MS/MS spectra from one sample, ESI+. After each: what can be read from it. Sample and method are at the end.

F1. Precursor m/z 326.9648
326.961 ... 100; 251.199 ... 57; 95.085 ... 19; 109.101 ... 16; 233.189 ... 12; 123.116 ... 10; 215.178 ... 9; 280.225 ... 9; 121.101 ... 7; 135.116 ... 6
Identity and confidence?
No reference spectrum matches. No formula scored well. Fragments with one fitting formula: 123.116 C9H15+, 121.101 C9H13+, 109.101 C8H13+, 95.085 C7H11+. Observed at 29 s.

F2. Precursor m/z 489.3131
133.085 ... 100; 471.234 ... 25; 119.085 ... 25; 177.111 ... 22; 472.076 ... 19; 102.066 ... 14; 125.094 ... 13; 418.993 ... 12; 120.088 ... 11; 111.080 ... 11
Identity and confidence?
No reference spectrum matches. No formula scored well. Fragments with one fitting formula: 133.085 C6H13O3+, 119.085 C9H11+, 111.080 C7H11O+. Commonly read as 133.085 (polyethylene glycol unit), though other structures fit. Observed at 35 s.

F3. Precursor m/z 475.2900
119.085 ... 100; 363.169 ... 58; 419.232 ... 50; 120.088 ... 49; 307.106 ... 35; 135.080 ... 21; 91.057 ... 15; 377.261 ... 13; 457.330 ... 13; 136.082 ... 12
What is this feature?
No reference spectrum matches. No formula scored well. Fragments with one fitting formula: 135.080 C9H11O+, 119.085 C9H11+. Observed at 39 s.

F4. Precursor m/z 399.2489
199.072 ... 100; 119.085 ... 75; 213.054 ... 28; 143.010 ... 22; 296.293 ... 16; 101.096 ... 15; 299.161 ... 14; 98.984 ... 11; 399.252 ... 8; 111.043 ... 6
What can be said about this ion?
Main product ions: 199.072 C6H16O5P+, 119.085 C9H11+. Tentatively Tri(butoxyethyl)phosphate, CCCCOCCOP(=O)(OCCOCCCC)OCCOCCCC (C18H39O7P, [M+H]+). Likely class: Organic phosphoric acids and derivatives. Observed at 51 s.
Ranked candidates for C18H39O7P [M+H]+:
- Tri(butoxyethyl)phosphate, CCCCOCCOP(=O)(OCCOCCCC)OCCOCCCC 62%
- tris[1-(2-methylpropoxy)ethyl] phosphate, CC(C)COC(C)OP(=O)(OC(C)OCC(C)C)OC(C)OCC(C)C 5%
- tris[2-(2-methylpropoxy)ethyl] phosphate, CC(C)COCCOP(=O)(OCCOCC(C)C)OCCOCC(C)C 3%
- other 30%

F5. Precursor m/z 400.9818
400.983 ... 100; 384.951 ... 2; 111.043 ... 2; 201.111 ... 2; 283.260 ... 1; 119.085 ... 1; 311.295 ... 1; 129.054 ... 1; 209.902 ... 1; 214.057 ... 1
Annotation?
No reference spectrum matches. No formula scored well. Fragments with one fitting formula: 119.085 C9H11+. Observed at 57 s.

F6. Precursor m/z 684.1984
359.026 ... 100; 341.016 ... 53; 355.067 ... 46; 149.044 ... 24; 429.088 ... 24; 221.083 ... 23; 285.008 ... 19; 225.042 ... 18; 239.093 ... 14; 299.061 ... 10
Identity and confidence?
Likely siloxane background ion. Observed at 59 s.

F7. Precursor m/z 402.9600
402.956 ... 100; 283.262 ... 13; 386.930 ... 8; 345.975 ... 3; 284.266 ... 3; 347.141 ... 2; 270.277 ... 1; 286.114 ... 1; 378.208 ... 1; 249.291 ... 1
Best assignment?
Likely inorganic or metal-containing ion. A better scan would help confirm this. Observed at 60 s.

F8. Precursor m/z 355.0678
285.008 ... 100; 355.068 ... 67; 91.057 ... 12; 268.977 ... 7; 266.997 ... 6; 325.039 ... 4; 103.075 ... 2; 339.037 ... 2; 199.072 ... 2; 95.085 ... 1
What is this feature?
Likely siloxane background ion. Observed at 69 s.

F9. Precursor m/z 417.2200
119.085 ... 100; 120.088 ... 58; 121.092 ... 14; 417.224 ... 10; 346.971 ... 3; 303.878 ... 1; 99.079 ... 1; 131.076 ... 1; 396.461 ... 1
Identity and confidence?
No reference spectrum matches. Ranked ion formulas (unconfirmed): C19H33N2O8+ (68% of fragment height). Fragments with one fitting formula: 119.085 C9H11+. Observed at 72 s.

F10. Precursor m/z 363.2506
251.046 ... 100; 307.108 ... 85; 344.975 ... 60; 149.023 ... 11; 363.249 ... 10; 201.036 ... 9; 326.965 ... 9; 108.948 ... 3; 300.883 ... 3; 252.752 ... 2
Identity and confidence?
Tentative composition C22H35O4+. Much of the strong signal is not assigned to this ion. Observed at 81 s.

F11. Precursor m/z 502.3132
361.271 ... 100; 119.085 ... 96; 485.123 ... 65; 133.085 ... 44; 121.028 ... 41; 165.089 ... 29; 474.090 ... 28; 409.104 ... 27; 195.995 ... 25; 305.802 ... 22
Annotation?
Tentative composition C29H44NO6+. A better scan would help confirm this. Observed at 85 s.

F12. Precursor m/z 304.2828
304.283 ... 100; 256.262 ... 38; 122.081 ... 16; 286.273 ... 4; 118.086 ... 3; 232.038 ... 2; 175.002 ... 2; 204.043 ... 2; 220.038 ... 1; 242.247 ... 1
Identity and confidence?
Fragment formulas: 286.273 C17H36NO2+, 256.262 C16H34NO+, 122.081 C4H12NO3+, 118.086 C5H12NO2+. Tentatively N,N-bis(2-hydroxyethyl)tridecan-1-amine oxide, CCCCCCCCCCCCC[N+]([O-])(CCO)CCO or a related isomer (C17H37NO3, [M+H]+). Likely class: Organonitrogen compounds. Observed at 88 s.
Ranked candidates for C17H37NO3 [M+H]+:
- N,N-bis(2-hydroxyethyl)tridecan-1-amine oxide, CCCCCCCCCCCCC[N+]([O-])(CCO)CCO 39%
- other 61%

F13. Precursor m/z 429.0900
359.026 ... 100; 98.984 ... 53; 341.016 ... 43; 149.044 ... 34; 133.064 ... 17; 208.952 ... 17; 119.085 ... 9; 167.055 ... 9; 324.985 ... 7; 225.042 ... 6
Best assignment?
Likely siloxane background ion. Observed at 93 s.

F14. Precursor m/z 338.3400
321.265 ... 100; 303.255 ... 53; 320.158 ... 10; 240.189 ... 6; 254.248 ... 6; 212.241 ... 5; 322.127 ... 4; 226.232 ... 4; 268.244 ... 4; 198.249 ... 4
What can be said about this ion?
The ion is C22H44NO+. A better scan would help confirm this. Much of the strong signal is not assigned to this ion. Observed at 109 s.

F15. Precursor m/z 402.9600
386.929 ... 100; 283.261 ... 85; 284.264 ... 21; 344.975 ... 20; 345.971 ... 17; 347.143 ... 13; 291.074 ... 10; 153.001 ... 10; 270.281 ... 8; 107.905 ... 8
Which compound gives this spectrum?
Likely inorganic or metal-containing ion. A better scan would help confirm this. Observed at 120 s.

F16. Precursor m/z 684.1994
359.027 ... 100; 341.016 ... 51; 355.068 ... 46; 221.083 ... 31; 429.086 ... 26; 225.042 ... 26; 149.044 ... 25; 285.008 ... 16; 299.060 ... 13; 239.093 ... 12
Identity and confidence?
Likely siloxane background ion. Observed at 122 s.

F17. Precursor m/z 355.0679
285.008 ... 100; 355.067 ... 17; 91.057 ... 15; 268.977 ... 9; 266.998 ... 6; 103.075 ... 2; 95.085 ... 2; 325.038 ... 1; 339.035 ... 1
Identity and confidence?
Likely siloxane background ion. Observed at 131 s.

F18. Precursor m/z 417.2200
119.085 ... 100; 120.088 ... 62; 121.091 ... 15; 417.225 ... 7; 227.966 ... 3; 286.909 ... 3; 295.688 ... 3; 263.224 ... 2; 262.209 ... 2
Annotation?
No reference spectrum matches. Ranked ion formulas (unconfirmed): C19H33N2O8+ (65% of fragment height). Fragments with one fitting formula: 119.085 C9H11+. Observed at 134 s.

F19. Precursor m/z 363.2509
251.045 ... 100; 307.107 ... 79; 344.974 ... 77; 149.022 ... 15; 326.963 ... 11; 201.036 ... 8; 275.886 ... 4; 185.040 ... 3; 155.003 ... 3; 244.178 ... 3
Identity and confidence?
Tentative composition C22H35O4+. Much of the strong signal is not assigned to this ion. Observed at 144 s.

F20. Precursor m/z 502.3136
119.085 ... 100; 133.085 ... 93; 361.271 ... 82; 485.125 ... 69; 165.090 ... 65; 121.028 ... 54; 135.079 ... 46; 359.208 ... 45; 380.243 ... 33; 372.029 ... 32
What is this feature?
Fragment formulas: 380.243 C21H34NO5+, 361.271 C23H37O3+, 165.090 C10H13O2+, 135.079 C9H11O+, 121.028 C7H5O2+, 119.085 C9H11+. Tentative composition C29H44NO6+. Observed at 148 s.

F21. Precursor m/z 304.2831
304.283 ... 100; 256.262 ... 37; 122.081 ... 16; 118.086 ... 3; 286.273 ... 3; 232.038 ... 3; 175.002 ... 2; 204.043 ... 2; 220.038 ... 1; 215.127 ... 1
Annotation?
Fragments: 286.273 C17H36NO2+, 256.262 C16H34NO+, 122.081 C4H12NO3+, 118.086 C5H12NO2+. Tentatively N,N-bis(2-hydroxyethyl)tridecan-1-amine oxide, CCCCCCCCCCCCC[N+]([O-])(CCO)CCO or a related isomer (C17H37NO3, [M+H]+). Likely class: Organonitrogen compounds. Observed at 151 s.
Ranked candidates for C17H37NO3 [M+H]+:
- N,N-bis(2-hydroxyethyl)tridecan-1-amine oxide, CCCCCCCCCCCCC[N+]([O-])(CCO)CCO 39%
- other 61%

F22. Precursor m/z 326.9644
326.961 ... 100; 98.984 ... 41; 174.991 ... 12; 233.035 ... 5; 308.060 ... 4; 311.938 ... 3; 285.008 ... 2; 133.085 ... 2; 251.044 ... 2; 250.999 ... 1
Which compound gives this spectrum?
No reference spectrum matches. No formula scored well. Observed at 153 s.

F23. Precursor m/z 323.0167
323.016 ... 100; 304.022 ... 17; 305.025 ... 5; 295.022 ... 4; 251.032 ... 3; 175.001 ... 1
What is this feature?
Tentative composition C9H13N2O7P2+. A better scan would help confirm this. Observed at 158 s.

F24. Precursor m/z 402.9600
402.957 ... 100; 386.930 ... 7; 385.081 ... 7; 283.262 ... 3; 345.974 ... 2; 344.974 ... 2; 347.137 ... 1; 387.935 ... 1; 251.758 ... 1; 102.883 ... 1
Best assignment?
Likely inorganic or metal-containing ion. A better scan would help confirm this. Observed at 184 s.

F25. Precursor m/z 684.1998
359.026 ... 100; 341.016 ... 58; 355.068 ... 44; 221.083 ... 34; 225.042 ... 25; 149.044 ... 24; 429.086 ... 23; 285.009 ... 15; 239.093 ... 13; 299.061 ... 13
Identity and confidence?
Likely siloxane background ion. Observed at 186 s.

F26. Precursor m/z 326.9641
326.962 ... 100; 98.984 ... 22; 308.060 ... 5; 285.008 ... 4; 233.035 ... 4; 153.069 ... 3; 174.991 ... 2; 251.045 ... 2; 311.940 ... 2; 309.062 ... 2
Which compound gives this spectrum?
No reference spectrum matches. No formula scored well. Observed at 213 s.

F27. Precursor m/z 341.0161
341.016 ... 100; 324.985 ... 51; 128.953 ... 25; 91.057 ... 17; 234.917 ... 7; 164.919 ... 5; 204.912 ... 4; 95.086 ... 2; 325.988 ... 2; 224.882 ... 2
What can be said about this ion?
Likely inorganic or metal-containing ion. Observed at 227 s.

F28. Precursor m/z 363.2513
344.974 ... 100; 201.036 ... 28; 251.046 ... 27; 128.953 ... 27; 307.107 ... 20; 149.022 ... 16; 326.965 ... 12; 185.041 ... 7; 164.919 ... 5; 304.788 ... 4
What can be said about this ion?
Tentative composition C22H35O4+. Much of the strong signal is not assigned to this ion. Observed at 231 s.

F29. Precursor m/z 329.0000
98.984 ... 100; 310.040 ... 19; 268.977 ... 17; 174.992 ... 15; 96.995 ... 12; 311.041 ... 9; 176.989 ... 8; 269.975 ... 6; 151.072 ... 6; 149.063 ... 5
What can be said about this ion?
Main product ions: 149.063 C6H13O2S+, 98.984 C2H4KO2+, 96.995 CH5O3S+. Tentative composition C10H14KN2O4S2+. Observed at 239 s.
Ranked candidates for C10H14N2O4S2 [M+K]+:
- sultiame, NS(=O)(=O)c1ccc(N2CCCCS2(=O)=O)cc1 42%
- other 58%

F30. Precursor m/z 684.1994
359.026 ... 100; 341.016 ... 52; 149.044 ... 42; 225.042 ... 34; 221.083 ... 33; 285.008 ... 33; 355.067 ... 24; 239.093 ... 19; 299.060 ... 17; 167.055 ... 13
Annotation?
Likely siloxane background ion. Observed at 245 s.

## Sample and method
Source: Homo sapiens
Instrument: LTQ Orbitrap Velos
Preparation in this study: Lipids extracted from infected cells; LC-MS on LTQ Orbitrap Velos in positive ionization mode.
Treatment: icSARS-CoV delta ORF6 mutant infection
Strain: 2B4
Dose: MOI 5
Time: 0 h post-infection
Material: cells
Method: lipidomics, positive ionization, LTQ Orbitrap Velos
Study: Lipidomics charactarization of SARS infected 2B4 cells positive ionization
Tags: proteomics
